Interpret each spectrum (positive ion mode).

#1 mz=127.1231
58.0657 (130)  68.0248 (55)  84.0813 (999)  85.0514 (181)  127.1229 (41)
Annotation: C7H15N2+; most likely C7H14N2 as [M+H]+. No structure assigned. Eluted at 2.0 min. Energy setting: 57.
Fragment ions: 58.0657 C3H8N+ (C4H7N lost) | 84.0813 C5H10N+ (C2H5N lost) | 127.1229 C7H15N2+ precursor

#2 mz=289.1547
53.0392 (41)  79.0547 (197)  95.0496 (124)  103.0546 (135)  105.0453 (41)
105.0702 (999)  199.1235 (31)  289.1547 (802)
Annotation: C16H21N2O3+; most likely C16H20N2O3 as [M+H]+. No structure assigned. Eluted at 2.0 min. Energy setting: 57.
Fragment ions: 53.0392 C4H5+ | 79.0547 C6H7+ | 95.0496 C6H7O+ | 103.0546 C8H7+ | 105.0453 C6H5N2+ | 105.0702 C8H9+ | 289.1547 C16H21N2O3+ precursor

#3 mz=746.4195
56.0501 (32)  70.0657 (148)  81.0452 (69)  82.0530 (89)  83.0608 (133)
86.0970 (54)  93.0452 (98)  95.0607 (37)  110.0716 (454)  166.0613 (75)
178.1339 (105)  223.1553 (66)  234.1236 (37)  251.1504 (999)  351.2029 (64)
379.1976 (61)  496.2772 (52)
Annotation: C35H56N9O9+; most likely C35H55N9O9 as [M+H]+. No structure assigned. Eluted at 2.0 min. Energy setting: 57.
Fragment ions: 70.0657 C4H8N+ | 81.0452 C4H5N2+ | 83.0608 C4H7N2+ | 86.0970 C5H12N+ | 93.0452 C5H5N2+ | 110.0716 C5H8N3+ | 166.0613 C7H8N3O2+ | 178.1339 C10H16N3+ | 496.2772 C23H38N5O7+

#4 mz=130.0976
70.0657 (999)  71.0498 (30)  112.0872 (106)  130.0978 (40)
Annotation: C5H12N3O+; most likely C5H11N3O as [M+H]+. No structure assigned. Eluted at 2.0 min. Energy setting: 57.
Possible structures for C5H11N3O [M+H]+ (probability): 30% 4-guanidinobutanal, N=C(N)NCCCC=O | 15% 2-hydroxypyrrolidine-1-carboximidamide, N=C(N)N1CCCC1O | 55% something else
Fragment ions: 70.0657 C4H8N+ (CH4N2O lost) | 112.0872 C5H10N3+ (H2O lost) | 130.0978 C5H12N3O+ precursor

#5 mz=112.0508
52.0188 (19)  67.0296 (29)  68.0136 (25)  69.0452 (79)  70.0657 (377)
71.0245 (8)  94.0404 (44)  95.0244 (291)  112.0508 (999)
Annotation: Likely Cytosine, N=c1ccnc(O)[nH]1 (C4H5N3O, [M+H]+). Likely class: Diazines. The spectrum may be mixed. Eluted at 2.0 min. Energy setting: 57.
Possible structures for C4H5N3O [M+H]+ (probability): 81% Cytosine, N=c1ccnc(O)[nH]1 | 19% something else
Fragment ions: 52.0188 C3H2N+ (CH4N2O lost) | 67.0296 C3H3N2+ (CH3NO lost) | 68.0136 C3H2NO+ (CH4N2 lost) | 69.0452 C3H5N2+ (HNCO lost) | 94.0404 C4H4N3+ (H2O lost) | 95.0244 C4H3N2O+ (NH3 lost) | 112.0508 C4H6N3O+ precursor

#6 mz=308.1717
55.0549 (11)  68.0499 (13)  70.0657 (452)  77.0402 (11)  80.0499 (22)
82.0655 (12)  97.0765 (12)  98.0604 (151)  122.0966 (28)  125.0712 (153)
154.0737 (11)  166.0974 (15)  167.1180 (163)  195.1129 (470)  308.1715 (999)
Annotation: C14H22N5O3+; most likely C14H21N5O3 as [M+H]+. No structure assigned. Eluted at 2.0 min. Energy setting: 57.
Fragment ions: 70.0657 C4H8N+ | 80.0499 C5H6N+ | 98.0604 C5H8NO+ | 122.0966 C8H12N+ | 125.0712 C6H9N2O+ | 167.1180 C9H15N2O+ | 195.1129 C10H15N2O2+ | 308.1715 C14H22N5O3+ precursor

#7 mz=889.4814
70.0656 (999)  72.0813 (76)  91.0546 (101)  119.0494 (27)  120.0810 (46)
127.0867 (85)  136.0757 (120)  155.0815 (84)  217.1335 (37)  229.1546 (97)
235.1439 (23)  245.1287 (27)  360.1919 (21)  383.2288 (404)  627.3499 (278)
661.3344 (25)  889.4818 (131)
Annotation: [M+H]+ of C46H64N8O10; a weak lead is CCC(C)C(NC(=O)C1CCCN1C(=O)CNC(=O)C1CCCN1C(=O)C(Cc1ccccc1)NC(=O)C1CCCN1C(=O)C(Cc1ccc(O)cc1)NC(=O)C(N)C(C)C)C(=O)O or something close to it. Likely class: Carboxylic acids and derivatives. Eluted at 2.0 min. Energy setting: 57.
Possible structures for C46H64N8O10 [M+H]+ (probability): 23% CCC(C)C(NC(=O)C1CCCN1C(=O)CNC(=O)C1CCCN1C(=O)C(Cc1ccccc1)NC(=O)C1CCCN1C(=O)C(Cc1ccc(O)cc1)NC(=O)C(N)C(C)C)C(=O)O | 3% CCC(C)C(NC(=O)C1CCCN1C(=O)CNC(=O)C1CCCN1C(=O)C(Cc1ccccc1)NC(=O)C1CCCN1C(=O)C(NC(=O)C(N)Cc1ccc(O)cc1)C(C)C)C(=O)O (in silico) | 74% something else
Fragment ions: 70.0656 C4H8N+ | 72.0813 C4H10N+ | 91.0546 C7H7+ | 120.0810 C8H10N+ | 127.0867 C6H11N2O+ | 136.0757 C8H10NO+ | 155.0815 C7H11N2O2+ | 229.1546 C11H21N2O3+ | 889.4818 C46H65N8O10+ precursor

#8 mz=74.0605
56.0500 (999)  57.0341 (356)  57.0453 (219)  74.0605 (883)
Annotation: Ion formula probably C3H8NO+. Eluted at 2.0 min. Energy setting: 57.
Possible structures for C3H7NO [M+H]+ (probability): 9% 2-aminoprop-2-en-1-ol, C=C(N)CO | 8% N-Methylacetamide, CNC(C)=O | 7% Propanamide, CCC(N)=O | 6% Aminoacetone, CC(=O)CN | 6% 3-aminoprop-2-en-1-ol, NC=CCO | 64% something else
Fragment ions: 56.0500 C3H6N+ (H2O lost) | 57.0341 C3H5O+ (NH3 lost) | 74.0605 C3H8NO+ precursor

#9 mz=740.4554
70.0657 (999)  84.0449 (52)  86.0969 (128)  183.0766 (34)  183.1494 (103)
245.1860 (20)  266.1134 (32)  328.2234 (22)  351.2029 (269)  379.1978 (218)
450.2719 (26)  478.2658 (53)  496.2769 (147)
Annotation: Ion formula probably C35H62N7O10+. This spectrum alone may not be enough to confirm it. Eluted at 2.0 min. Energy setting: 57.
Fragment ions: 70.0657 C4H8N+ | 84.0449 C4H6NO+ | 86.0969 C5H12N+ | 183.1494 C10H19N2O+ | 496.2769 C23H38N5O7+

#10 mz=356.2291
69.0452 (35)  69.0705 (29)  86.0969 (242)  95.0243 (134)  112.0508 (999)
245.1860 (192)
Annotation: Tentative formulas, best first: C16H30N5O4+, score 0.67. The first would be C16H29N5O4 as [M+H]+. Assuming C16H30N5O4+: assigned ions: 245.1860 C12H25N2O3+, 112.0508 C4H6N3O+, 95.0243 C4H3N2O+, 86.0969 C5H12N+. Eluted at 2.0 min. Energy setting: 57.

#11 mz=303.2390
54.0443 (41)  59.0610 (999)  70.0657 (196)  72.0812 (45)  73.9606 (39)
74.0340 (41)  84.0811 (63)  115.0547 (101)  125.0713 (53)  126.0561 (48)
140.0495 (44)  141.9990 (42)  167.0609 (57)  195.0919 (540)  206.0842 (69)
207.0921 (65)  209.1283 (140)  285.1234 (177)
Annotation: By mass alone: 84.0811 C5H10N+, 70.0657 C4H8N+, 59.0610 C2H7N2+. Often a marker: 70.0657 (proline immonium); isomers are possible. Eluted at 2.0 min. Energy setting: 57.

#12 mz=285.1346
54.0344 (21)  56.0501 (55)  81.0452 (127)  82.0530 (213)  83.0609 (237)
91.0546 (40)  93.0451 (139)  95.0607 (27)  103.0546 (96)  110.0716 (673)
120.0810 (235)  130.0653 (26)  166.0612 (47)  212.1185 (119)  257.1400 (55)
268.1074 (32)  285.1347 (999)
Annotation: [M+H]+ of C15H16N4O2; a weak lead is CYCLO(-HIS-PHE), O=C1NC(Cc2cnc[nH]2)C(=O)NC1Cc1ccccc1 or something close to it. Likely class: Carboxylic acids and derivatives. Eluted at 2.0 min. Energy setting: 57.
Possible structures (probability): 69% CYCLO(-HIS-PHE), O=C1NC(Cc2cnc[nH]2)C(=O)NC1Cc1ccccc1 as [M+H]+ | 9% Phe-his, NC(Cc1ccccc1)C(=O)NC(Cc1cnc[nH]1)C(=O)O as [M+H-H2O]+ | 22% something else
Fragment ions: 56.0501 C3H6N+ | 81.0452 C4H5N2+ | 83.0609 C4H7N2+ | 91.0546 C7H7+ | 93.0451 C5H5N2+ | 95.0607 C5H7N2+ | 103.0546 C8H7+ | 110.0716 C5H8N3+ | 120.0810 C8H10N+ | 166.0612 C7H8N3O2+ | 212.1185 C13H14N3+ (C2H3NO2 lost) | 257.1400 C14H17N4O+ (CO lost) | 285.1347 C15H17N4O2+ precursor

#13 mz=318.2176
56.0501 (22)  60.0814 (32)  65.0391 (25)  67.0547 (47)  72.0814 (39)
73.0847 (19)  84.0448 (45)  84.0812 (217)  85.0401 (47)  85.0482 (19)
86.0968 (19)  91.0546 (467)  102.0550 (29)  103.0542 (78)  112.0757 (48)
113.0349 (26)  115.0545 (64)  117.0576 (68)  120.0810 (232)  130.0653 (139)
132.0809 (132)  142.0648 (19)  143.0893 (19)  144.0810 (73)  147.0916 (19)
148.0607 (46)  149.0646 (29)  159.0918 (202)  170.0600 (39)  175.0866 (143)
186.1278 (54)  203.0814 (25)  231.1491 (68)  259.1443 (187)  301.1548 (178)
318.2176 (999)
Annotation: Precursor loses C3H9N to 259.1443. Tentative formulas, best first: C18H28N3O2+, score 0.70. The first would be C18H27N3O2 as [M+H]+. Assuming C18H28N3O2+: main product ions: 259.1443 C15H19N2O2+, 231.1491 C14H19N2O+, 203.0814 C11H11N2O2+, 186.1278 C13H16N+, 175.0866 C10H11N2O+, 170.0600 C11H8NO+, 159.0918 C10H11N2+, 147.0916 C9H11N2+, 144.0810 C10H10N+, 142.0648 C10H8N+, 132.0809 C9H10N+, 130.0653 C9H8N+, 120.0810 C8H10N+, 115.0545 C9H7+, 113.0349 C4H5N2O2+, 112.0757 C6H10NO+, 103.0542 C8H7+, 102.0550 C4H8NO2+, 91.0546 C7H7+, 86.0968 C5H12N+, 85.0401 C3H5N2O+, 84.0812 C5H10N+, 84.0448 C4H6NO+, 72.0814 C4H10N+, 67.0547 C5H7+, 65.0391 C5H5+, 60.0814 C3H10N+, 56.0501 C3H6N+. Eluted at 2.0 min. Energy setting: 57.

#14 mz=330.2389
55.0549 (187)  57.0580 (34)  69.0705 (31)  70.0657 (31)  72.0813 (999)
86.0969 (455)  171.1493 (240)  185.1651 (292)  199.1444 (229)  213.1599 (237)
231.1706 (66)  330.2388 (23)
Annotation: [M+H]+ of C16H31N3O4; a weak lead is Val-Val-Ile, CCC(C)C(NC(=O)C(NC(=O)C(N)C(C)C)C(C)C)C(=O)O or something close to it. Likely class: Polypeptides. Eluted at 2.1 min. Energy setting: 57.
Possible structures for C16H31N3O4 [M+H]+ (probability): 21% Val-Val-Ile, CCC(C)C(NC(=O)C(NC(=O)C(N)C(C)C)C(C)C)C(=O)O | 13% Val-Ile-Val, CCC(C)C(NC(=O)C(N)C(C)C)C(=O)NC(C(=O)O)C(C)C | 66% something else
Fragment ions: 55.0549 C4H7+ | 72.0813 C4H10N+ | 86.0969 C5H12N+ | 171.1493 C9H19N2O+ | 185.1651 C10H21N2O+ | 199.1444 C10H19N2O2+ | 213.1599 C11H21N2O2+ | 231.1706 C11H23N2O3+ (C5H9NO lost) | 330.2388 C16H32N3O4+ precursor

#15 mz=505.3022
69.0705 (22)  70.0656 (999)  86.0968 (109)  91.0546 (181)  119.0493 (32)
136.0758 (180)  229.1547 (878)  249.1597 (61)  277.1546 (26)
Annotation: [M+H]+ of C26H40N4O6; a weak lead is CCC(C)C(NC(=O)C1CCCN1C(=O)C(NC(=O)C(N)Cc1ccc(O)cc1)C(C)CC)C(=O)O or something close to it. Eluted at 2.1 min. Energy setting: 57.
Fragment ions: 70.0656 C4H8N+ | 86.0968 C5H12N+ | 91.0546 C7H7+ | 136.0758 C8H10NO+ | 229.1547 C11H21N2O3+ | 249.1597 C14H21N2O2+

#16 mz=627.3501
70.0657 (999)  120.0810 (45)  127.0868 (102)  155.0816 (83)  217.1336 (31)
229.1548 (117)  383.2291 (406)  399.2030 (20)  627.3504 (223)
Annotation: [M+H]+ of C32H46N6O7; probably Isoleucine, L-prolyl-phenylalanyl-prolylglycyl-prolyl-, CCC(C)C(NC(=O)C1CCCN1C(=O)CNC(=O)C1CCCN1C(=O)C(Cc1ccccc1)NC(=O)C1CCCN1)C(=O)O or a near isomer. Likely class: Polypeptides. Eluted at 2.1 min. Energy setting: 57.
Possible structures for C32H46N6O7 [M+H]+ (probability): 73% Isoleucine, L-prolyl-phenylalanyl-prolylglycyl-prolyl-, CCC(C)C(NC(=O)C1CCCN1C(=O)CNC(=O)C1CCCN1C(=O)C(Cc1ccccc1)NC(=O)C1CCCN1)C(=O)O | 27% something else
Fragment ions: 70.0657 C4H8N+ | 120.0810 C8H10N+ | 127.0868 C6H11N2O+ | 155.0816 C7H11N2O2+ | 229.1548 C11H21N2O3+ | 383.2291 C18H31N4O5+ | 627.3504 C32H47N6O7+ precursor

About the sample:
MS platform: Thermo Q Exactive HF hybrid Orbitrap
Run type: pooled QC
Run details: sample source: bacterial growth media; material: Media; factor: Pool
Data set: Bioaccumulation and degradation of drugs in stool-derived communities
